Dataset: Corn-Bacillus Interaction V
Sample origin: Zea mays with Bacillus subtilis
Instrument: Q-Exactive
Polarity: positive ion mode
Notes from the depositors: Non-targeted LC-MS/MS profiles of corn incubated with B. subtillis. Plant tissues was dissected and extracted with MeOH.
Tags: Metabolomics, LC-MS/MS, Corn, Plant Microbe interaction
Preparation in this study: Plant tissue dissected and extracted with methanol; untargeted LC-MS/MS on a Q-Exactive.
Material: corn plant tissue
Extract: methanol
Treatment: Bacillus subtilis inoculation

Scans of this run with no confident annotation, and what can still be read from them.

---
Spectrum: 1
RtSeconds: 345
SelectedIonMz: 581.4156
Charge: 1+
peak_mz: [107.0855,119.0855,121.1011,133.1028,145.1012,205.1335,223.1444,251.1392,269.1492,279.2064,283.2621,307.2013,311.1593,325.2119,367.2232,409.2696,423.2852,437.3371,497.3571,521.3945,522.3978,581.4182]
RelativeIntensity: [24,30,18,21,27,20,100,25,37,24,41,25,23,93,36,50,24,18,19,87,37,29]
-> Precursor loses C2H4O2 to 521.3945. Low-mass fragments fit 145.1012 C11H13+, 121.1011 C9H13+, 119.0855 C9H11+, 107.0855 C8H11+. Tentative formulas, best first: C32H57N2O7+ (91% of fragment height).

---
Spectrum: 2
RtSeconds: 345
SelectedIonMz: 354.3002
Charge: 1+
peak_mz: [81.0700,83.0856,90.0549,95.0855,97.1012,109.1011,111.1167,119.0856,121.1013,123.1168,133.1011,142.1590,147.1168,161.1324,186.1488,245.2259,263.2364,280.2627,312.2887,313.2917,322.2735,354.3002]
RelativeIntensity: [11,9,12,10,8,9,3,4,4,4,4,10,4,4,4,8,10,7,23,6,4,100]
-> Likely formula C21H39NO3 ([M+H]+, ion C21H40NO3+). Class: Carboxylic acids and derivatives.
Peak assignments: 81.0700: C6H9+; 83.0856: C6H11+; 90.0549: C3H8NO2+; 95.0855: C7H11+; 97.1012: C7H13+; 109.1011: C8H13+; 111.1167: C8H15+; 119.0856: C9H11+; 121.1013: C9H13+; 123.1168: C9H15+; 133.1011: C10H13+; 142.1590: C9H20N+; 147.1168: C11H15+; 161.1324: C12H17+; 186.1488: C10H20NO2+; 245.2259: C18H29+; 263.2364: C18H31O+; 280.2627: C18H34NO+; 312.2887: C19H38NO2+; 322.2735: C20H36NO2+; 354.3002: C21H40NO3+ (precursor)

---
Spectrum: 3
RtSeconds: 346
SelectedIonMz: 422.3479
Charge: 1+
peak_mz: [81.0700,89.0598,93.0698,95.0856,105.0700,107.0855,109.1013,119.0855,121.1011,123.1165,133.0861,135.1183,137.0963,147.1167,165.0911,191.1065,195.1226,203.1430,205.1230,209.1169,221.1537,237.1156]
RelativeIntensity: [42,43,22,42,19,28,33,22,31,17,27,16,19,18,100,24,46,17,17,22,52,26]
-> Likely formula C22H44O6 ([M+NH4]+, ion C22H48NO6+). A better scan would help confirm this.
Peak assignments: 81.0700: C6H9+; 93.0698: C7H9+; 95.0856: C7H11+; 105.0700: C8H9+; 107.0855: C8H11+; 109.1013: C8H13+; 119.0855: C9H11+; 121.1011: C9H13+; 123.1165: C9H15+; 137.0963: C9H13O+; 147.1167: C11H15+; 165.0911: C10H13O2+; 191.1065: C12H15O2+; 195.1226: C8H19O5+; 203.1430: C14H19O+; 205.1230: C13H17O2+; 209.1169: C12H17O3+; 221.1537: C14H21O2+
Structure candidates for C22H44O6 [M+NH4]+, most likely first: 2-[2-[2-(2-hydroxyethoxy)ethoxy]ethoxy]ethyl tetradecanoate, CCCCCCCCCCCCCC(=O)OCCOCCOCCOCCO: 0.28; something else: 0.72
